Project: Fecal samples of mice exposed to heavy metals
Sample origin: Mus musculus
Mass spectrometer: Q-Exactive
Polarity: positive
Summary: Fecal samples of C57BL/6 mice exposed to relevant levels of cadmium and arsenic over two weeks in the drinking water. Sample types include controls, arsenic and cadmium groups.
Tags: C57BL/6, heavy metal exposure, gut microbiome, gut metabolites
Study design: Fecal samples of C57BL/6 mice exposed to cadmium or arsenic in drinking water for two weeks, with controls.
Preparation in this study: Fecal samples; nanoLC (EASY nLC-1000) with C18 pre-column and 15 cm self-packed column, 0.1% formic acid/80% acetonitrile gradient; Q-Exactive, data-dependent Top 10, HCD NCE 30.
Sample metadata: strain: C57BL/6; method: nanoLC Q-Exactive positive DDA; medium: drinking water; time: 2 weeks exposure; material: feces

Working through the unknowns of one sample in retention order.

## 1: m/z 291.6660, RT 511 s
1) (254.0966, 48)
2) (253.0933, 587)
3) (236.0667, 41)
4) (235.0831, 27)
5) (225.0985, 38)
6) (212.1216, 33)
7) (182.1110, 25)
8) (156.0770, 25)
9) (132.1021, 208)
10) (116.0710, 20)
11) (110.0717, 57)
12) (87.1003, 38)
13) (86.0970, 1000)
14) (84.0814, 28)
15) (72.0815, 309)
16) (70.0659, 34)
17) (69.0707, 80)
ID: Fragments with one fitting formula: 86.0970 C5H12N+, 72.0815 C4H10N+, 69.0707 C5H9+. No confident formula. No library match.

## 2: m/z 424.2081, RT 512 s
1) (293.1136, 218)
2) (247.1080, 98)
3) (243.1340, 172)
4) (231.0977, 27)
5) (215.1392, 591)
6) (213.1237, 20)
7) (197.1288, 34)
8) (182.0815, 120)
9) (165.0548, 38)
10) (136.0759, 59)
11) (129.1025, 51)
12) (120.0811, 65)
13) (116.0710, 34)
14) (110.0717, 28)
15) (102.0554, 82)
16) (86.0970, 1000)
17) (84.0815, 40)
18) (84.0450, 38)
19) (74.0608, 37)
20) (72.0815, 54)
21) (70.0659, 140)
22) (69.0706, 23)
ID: Tentatively Glu-Leu-Tyr, CC(C)CC(NC(=O)C(N)CCC(=O)O)C(=O)NC(Cc1ccc(O)cc1)C(=O)O or a related isomer (C20H29N3O7, [M+H]+). Likely class: Polypeptides.
Annotated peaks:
  293.1136: C14H17N2O5+ (C6H13NO2 lost)
  247.1080: C13H15N2O3+ (C7H15NO4 lost)
  243.1340: C11H19N2O4+ (C9H11NO3 lost)
  215.1392: C10H19N2O3+
  182.0815: C9H12NO3+
  136.0759: C8H10NO+
  129.1025: C6H13N2O+
  120.0811: C8H10N+
  102.0554: C4H8NO2+
  86.0970: C5H12N+
  84.0815: C5H10N+
  72.0815: C4H10N+
  70.0659: C4H8N+
Ranked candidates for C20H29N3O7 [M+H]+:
  Glu-Leu-Tyr, CC(C)CC(NC(=O)C(N)CCC(=O)O)C(=O)NC(Cc1ccc(O)cc1)C(=O)O (0.07)
  Leu-Glu-Tyr, CC(C)CC(N)C(=O)NC(CCC(=O)O)C(=O)NC(Cc1ccc(O)cc1)C(=O)O (0.05)
  Glu-Ile-Tyr, CCC(C)C(NC(=O)C(N)CCC(=O)O)C(=O)NC(Cc1ccc(O)cc1)C(=O)O (0.04)
  Ile-Glu-Tyr, CCC(C)C(N)C(=O)NC(CCC(=O)O)C(=O)NC(Cc1ccc(O)cc1)C(=O)O (0.03)
  other (0.81)

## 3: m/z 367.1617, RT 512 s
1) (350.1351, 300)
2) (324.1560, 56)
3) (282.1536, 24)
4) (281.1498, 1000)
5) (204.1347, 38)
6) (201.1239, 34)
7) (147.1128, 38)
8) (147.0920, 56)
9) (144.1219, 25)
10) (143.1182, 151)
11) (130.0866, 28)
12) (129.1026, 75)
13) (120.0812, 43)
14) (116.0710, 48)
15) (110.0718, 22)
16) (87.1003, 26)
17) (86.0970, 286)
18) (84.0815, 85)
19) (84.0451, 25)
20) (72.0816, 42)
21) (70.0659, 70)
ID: Tentative composition C16H23N4O6+.
Annotated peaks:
  350.1351: C16H20N3O6+ (NH3 lost)
  324.1560: C15H22N3O5+ (HNCO lost)
  281.1498: C14H21N2O4+ (C2H2N2O2 lost)
  147.0920: C9H11N2+
  143.1182: C7H15N2O+
  129.1026: C6H13N2O+
  120.0812: C8H10N+
  116.0710: C5H10NO2+
  86.0970: C5H12N+
  84.0815: C5H10N+
  72.0816: C4H10N+
  70.0659: C4H8N+

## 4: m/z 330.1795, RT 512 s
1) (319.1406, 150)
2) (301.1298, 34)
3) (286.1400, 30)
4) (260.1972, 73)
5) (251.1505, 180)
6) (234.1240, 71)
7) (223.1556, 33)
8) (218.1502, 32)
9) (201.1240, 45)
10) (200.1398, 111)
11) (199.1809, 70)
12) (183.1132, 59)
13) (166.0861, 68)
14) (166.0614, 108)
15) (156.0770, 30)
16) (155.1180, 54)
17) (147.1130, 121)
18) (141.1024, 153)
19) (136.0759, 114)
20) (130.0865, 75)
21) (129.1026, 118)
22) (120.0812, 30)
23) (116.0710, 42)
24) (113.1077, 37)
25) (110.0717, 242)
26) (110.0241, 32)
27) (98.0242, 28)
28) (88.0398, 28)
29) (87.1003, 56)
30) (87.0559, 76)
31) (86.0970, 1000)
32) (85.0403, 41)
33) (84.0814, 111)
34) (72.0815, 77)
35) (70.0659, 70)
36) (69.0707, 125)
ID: Fragments with one fitting formula: 147.1130 C6H15N2O2+, 110.0717 C5H8N3+, 87.0559 C3H7N2O+, 86.0970 C5H12N+, 84.0814 C5H10N+, 72.0815 C4H10N+, 70.0659 C4H8N+, 69.0707 C5H9+. No confident formula. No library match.

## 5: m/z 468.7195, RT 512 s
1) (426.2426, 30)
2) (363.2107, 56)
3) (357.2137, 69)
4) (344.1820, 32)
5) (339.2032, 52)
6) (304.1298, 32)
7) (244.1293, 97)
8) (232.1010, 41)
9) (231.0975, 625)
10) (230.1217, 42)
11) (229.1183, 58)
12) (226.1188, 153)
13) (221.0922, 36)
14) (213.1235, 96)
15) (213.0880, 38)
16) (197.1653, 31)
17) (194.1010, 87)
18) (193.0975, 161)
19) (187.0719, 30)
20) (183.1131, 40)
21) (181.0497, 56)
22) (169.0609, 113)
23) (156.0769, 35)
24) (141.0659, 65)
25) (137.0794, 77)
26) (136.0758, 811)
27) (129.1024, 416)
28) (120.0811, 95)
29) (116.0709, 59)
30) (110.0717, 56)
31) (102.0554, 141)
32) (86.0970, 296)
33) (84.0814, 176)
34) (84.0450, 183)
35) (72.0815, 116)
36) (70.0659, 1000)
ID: Fragments with one fitting formula: 169.0609 C7H9N2O3+, 141.0659 C6H9N2O2+, 120.0811 C8H10N+, 116.0709 C5H10NO2+, 110.0717 C5H8N3+, 102.0554 C4H8NO2+, 86.0970 C5H12N+, 84.0814 C5H10N+, 84.0450 C4H6NO+, 72.0815 C4H10N+, 70.0659 C4H8N+. No confident formula. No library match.

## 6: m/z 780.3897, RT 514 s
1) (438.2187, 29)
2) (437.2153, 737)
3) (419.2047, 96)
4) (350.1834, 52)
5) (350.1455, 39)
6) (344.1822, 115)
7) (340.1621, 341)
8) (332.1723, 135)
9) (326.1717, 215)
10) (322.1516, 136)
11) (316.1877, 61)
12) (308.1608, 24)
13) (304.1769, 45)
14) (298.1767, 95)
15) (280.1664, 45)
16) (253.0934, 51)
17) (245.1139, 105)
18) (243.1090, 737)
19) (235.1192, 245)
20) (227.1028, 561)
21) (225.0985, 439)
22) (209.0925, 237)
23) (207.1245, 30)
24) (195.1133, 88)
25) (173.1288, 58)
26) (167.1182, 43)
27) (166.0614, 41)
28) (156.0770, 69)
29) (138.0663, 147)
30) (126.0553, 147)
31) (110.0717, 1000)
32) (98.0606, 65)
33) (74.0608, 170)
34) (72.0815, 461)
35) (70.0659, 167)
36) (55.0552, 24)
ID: Tentative composition C34H54N9O12+.
Annotated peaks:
  326.1717: C15H24N3O5+
  298.1767: C14H24N3O4+
  280.1664: C14H22N3O3+
  227.1028: C10H15N2O4+
  209.0925: C10H13N2O3+
  195.1133: C10H15N2O2+
  173.1288: C8H17N2O2+
  167.1182: C9H15N2O+
  166.0614: C7H8N3O2+
  156.0770: C6H10N3O2+
  138.0663: C6H8N3O+
  126.0553: C6H8NO2+
  110.0717: C5H8N3+
  98.0606: C5H8NO+
  74.0608: C3H8NO+
  72.0815: C4H10N+
  70.0659: C4H8N+
Ranked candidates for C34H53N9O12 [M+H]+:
  CC(=O)NC(C(=O)NC(C(=O)NC(C(=O)N1CCCC1C(=O)N1CCCC1C(=O)NC(Cc1cnc[nH]1)C(=O)NC(CO)C(=O)O)C(C)C)C(C)O)C(C)O (in silico) (0.16)
  other (0.84)

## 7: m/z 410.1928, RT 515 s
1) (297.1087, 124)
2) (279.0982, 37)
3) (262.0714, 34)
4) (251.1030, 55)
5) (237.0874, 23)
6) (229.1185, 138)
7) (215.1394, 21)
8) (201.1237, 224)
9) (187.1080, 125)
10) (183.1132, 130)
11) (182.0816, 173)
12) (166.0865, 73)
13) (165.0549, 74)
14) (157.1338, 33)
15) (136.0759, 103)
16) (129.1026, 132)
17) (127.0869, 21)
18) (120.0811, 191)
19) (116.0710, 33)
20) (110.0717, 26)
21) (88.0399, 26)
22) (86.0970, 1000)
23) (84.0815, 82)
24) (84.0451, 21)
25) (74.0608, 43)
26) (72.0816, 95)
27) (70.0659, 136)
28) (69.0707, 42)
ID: Tentatively Ile-Asp-Tyr, CCC(C)C(N)C(=O)NC(CC(=O)O)C(=O)NC(Cc1ccc(O)cc1)C(=O)O or a related isomer (C19H27N3O7, [M+H]+). Likely class: Polypeptides.
Annotated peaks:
  297.1087: C13H17N2O6+ (C6H11NO lost)
  251.1030: C12H15N2O4+ (C7H13NO3 lost)
  229.1185: C10H17N2O4+ (C9H11NO3 lost)
  201.1237: C9H17N2O3+
  187.1080: C8H15N2O3+
  183.1132: C9H15N2O2+
  182.0816: C9H12NO3+
  166.0865: C9H12NO2+
  165.0549: C9H9O3+
  136.0759: C8H10NO+
  129.1026: C6H13N2O+
  120.0811: C8H10N+
  86.0970: C5H12N+
  84.0815: C5H10N+
  74.0608: C3H8NO+
  72.0816: C4H10N+
  70.0659: C4H8N+
  69.0707: C5H9+
Ranked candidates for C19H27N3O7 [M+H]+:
  Ile-Asp-Tyr, CCC(C)C(N)C(=O)NC(CC(=O)O)C(=O)NC(Cc1ccc(O)cc1)C(=O)O (0.37)
  Leu-Asp-Tyr, CC(C)CC(N)C(=O)NC(CC(=O)O)C(=O)NC(Cc1ccc(O)cc1)C(=O)O (0.08)
  other (0.55)

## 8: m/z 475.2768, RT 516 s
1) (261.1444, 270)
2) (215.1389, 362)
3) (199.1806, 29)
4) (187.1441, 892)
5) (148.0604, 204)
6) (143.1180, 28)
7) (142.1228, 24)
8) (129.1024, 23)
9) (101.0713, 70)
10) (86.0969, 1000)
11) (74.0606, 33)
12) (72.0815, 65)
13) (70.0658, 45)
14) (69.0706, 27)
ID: Tentative composition C21H39N4O8+.
Annotated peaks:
  261.1444: C11H21N2O5+
  215.1389: C10H19N2O3+
  187.1441: C9H19N2O2+
  148.0604: C5H10NO4+
  101.0713: C4H9N2O+
  86.0969: C5H12N+
  72.0815: C4H10N+
  70.0658: C4H8N+

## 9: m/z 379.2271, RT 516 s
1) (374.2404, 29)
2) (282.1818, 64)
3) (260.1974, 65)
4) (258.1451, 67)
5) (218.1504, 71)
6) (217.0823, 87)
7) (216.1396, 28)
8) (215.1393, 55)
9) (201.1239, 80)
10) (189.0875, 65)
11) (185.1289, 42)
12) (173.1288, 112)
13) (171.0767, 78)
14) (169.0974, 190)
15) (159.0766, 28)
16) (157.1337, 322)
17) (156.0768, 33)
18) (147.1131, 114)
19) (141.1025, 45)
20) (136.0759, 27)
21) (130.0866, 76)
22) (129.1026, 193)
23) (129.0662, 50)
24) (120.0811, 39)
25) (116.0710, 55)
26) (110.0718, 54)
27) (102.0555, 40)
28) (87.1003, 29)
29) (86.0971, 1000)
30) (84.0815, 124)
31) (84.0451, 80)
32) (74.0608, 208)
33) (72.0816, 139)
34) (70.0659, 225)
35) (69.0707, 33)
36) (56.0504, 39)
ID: Fragments with one fitting formula: 171.0767 C7H11N2O3+, 147.1131 C6H15N2O2+, 129.0662 C5H9N2O2+, 116.0710 C5H10NO2+, 110.0718 C5H8N3+, 86.0971 C5H12N+, 84.0815 C5H10N+, 84.0451 C4H6NO+, 74.0608 C3H8NO+, 72.0816 C4H10N+, 70.0659 C4H8N+. Candidate ion formulas, none certain: C17H35N2O5S+ (86% of fragment height). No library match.

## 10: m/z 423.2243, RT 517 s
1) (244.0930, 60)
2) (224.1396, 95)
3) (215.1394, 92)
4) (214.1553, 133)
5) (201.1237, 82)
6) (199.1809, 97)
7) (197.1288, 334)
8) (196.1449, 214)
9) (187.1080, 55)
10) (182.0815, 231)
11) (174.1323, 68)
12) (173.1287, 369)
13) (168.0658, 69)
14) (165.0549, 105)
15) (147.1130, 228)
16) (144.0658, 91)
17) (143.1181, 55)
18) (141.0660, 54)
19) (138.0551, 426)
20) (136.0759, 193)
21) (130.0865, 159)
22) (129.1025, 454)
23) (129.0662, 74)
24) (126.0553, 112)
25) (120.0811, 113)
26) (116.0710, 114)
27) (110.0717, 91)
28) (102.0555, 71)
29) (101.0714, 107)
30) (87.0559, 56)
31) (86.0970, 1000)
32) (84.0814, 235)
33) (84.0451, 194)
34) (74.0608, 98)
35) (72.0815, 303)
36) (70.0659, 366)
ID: C20H31N4O6+; most likely C20H30N4O6 as [M+H]+. No structure assigned.
Annotated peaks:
  244.0930: C9H14N3O5+ (C11H17NO lost)
  224.1396: C11H18N3O2+ (C9H13NO4 lost)
  215.1394: C10H19N2O3+
  214.1553: C10H20N3O2+
  201.1237: C9H17N2O3+
  199.1809: C11H23N2O+
  197.1288: C10H17N2O2+
  196.1449: C10H18N3O+
  187.1080: C8H15N2O3+
  182.0815: C9H12NO3+
  173.1287: C8H17N2O2+
  168.0658: C8H10NO3+
  165.0549: C9H9O3+
  147.1130: C6H15N2O2+
  144.0658: C6H10NO3+
  143.1181: C7H15N2O+
  141.0660: C6H9N2O2+
  138.0551: C7H8NO2+
  136.0759: C8H10NO+
  130.0865: C6H12NO2+
  129.1025: C6H13N2O+
  129.0662: C5H9N2O2+
  126.0553: C6H8NO2+
  120.0811: C8H10N+
  116.0710: C5H10NO2+
  110.0717: C5H8N3+
  102.0555: C4H8NO2+
  101.0714: C4H9N2O+
  87.0559: C3H7N2O+
  86.0970: C5H12N+
  84.0814: C5H10N+
  84.0451: C4H6NO+
  74.0608: C3H8NO+
  72.0815: C4H10N+
  70.0659: C4H8N+
Ranked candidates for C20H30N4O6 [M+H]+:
  Gln-Leu-Tyr, CC(C)CC(NC(=O)C(N)CCC(N)=O)C(=O)NC(Cc1ccc(O)cc1)C(=O)O (0.05)
  Leu-Gln-Tyr, CC(C)CC(N)C(=O)NC(CCC(N)=O)C(=O)NC(Cc1ccc(O)cc1)C(=O)O (0.04)
  Ile-Gln-Tyr, CCC(C)C(N)C(=O)NC(CCC(N)=O)C(=O)NC(Cc1ccc(O)cc1)C(=O)O (0.03)
  Gln-Ile-Tyr, CCC(C)C(NC(=O)C(N)CCC(N)=O)C(=O)NC(Cc1ccc(O)cc1)C(=O)O (0.03)
  other (0.85)

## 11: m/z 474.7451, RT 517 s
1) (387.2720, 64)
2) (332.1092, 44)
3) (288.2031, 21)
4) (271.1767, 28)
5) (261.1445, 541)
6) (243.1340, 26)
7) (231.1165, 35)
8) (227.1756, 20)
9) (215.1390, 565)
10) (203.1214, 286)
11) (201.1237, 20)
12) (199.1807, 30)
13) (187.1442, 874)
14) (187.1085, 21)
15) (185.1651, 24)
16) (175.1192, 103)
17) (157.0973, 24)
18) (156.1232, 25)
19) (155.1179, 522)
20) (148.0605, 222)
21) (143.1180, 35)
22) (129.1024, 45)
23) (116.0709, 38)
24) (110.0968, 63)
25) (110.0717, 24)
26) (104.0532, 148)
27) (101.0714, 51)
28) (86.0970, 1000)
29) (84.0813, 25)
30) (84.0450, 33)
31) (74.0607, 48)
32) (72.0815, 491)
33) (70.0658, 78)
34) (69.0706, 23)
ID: Fragments with one fitting formula: 110.0968 C7H12N+, 101.0714 C4H9N2O+, 86.0970 C5H12N+, 72.0815 C4H10N+, 70.0658 C4H8N+. No confident formula. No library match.

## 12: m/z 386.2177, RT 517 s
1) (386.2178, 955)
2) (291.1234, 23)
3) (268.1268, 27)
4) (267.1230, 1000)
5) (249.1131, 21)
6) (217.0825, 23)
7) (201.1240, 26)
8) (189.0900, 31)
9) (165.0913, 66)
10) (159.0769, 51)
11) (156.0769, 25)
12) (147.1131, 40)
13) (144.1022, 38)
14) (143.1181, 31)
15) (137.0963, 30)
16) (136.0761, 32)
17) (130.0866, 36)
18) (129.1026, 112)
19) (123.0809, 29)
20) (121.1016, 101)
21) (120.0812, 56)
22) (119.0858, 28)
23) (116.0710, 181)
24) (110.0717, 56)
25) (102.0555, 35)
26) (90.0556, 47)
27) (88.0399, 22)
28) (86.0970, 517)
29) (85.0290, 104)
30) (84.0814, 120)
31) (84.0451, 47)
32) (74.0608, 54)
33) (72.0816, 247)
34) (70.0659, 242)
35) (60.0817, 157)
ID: Tentative composition C19H32NO7+.
Annotated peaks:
  386.2178: precursor
  267.1230: C14H19O5+ (C5H13NO2 lost)
  165.0913: C10H13O2+
  121.1016: C9H13+
  120.0812: C8H10N+
  116.0710: C5H10NO2+
  90.0556: C3H8NO2+
  86.0970: C5H12N+
  85.0290: C4H5O2+
  84.0814: C5H10N+
  84.0451: C4H6NO+
  74.0608: C3H8NO+
  72.0816: C4H10N+
  70.0659: C4H8N+
  60.0817: C3H10N+

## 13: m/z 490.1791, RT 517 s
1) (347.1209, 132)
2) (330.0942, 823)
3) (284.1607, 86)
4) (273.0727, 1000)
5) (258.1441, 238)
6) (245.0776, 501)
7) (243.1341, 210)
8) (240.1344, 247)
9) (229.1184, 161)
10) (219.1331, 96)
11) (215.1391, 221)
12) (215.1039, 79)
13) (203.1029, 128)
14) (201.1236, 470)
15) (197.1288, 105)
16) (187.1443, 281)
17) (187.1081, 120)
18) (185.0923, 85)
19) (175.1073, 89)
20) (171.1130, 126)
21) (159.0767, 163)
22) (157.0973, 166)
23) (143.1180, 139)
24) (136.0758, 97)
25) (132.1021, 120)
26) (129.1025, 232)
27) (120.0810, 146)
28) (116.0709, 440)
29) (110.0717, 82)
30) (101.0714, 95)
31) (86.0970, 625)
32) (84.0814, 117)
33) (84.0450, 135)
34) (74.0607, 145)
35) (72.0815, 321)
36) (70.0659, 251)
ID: Fragments with one fitting formula: 159.0767 C6H11N2O3+, 120.0810 C8H10N+, 116.0709 C5H10NO2+, 110.0717 C5H8N3+, 101.0714 C4H9N2O+, 86.0970 C5H12N+, 84.0814 C5H10N+, 84.0450 C4H6NO+, 74.0607 C3H8NO+, 72.0815 C4H10N+, 70.0659 C4H8N+. No confident formula. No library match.

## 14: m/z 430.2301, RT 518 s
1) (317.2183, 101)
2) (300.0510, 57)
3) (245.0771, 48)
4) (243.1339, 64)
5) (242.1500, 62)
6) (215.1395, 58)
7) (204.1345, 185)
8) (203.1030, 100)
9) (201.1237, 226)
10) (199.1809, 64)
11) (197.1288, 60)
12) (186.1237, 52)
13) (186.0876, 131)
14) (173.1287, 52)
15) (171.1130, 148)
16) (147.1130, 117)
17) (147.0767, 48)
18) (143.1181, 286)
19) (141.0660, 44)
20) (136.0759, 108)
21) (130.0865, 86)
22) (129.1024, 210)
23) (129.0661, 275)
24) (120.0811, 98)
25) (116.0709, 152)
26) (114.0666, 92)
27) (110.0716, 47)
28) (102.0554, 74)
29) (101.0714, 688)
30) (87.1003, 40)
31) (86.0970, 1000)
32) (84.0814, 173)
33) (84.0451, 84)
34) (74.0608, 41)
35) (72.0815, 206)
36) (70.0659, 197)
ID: Fragments with one fitting formula: 147.1130 C6H15N2O2+, 129.0661 C5H9N2O2+, 120.0811 C8H10N+, 116.0709 C5H10NO2+, 114.0666 C4H8N3O+, 102.0554 C4H8NO2+, 101.0714 C4H9N2O+, 86.0970 C5H12N+, 84.0814 C5H10N+, 84.0451 C4H6NO+, 72.0815 C4H10N+, 70.0659 C4H8N+. Candidate ion formulas, none certain: C18H32N5O7+ (100% of fragment height). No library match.

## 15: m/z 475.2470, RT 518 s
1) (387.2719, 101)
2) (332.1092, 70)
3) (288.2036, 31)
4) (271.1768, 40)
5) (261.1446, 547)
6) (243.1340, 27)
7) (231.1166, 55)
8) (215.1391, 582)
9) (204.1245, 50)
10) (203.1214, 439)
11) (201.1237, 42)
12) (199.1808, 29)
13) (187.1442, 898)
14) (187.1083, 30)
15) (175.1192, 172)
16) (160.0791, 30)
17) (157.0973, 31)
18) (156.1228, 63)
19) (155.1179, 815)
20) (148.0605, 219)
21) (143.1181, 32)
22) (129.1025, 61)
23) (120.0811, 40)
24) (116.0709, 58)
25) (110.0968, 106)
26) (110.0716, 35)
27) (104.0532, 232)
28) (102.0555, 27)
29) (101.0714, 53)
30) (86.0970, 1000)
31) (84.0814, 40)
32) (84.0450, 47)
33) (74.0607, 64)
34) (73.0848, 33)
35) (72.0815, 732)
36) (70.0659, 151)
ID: Fragments with one fitting formula: 116.0709 C5H10NO2+, 110.0968 C7H12N+, 101.0714 C4H9N2O+, 86.0970 C5H12N+, 74.0607 C3H8NO+, 72.0815 C4H10N+, 70.0659 C4H8N+. Candidate ion formulas, none certain: C22H39N2O7S+ (87% of fragment height). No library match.
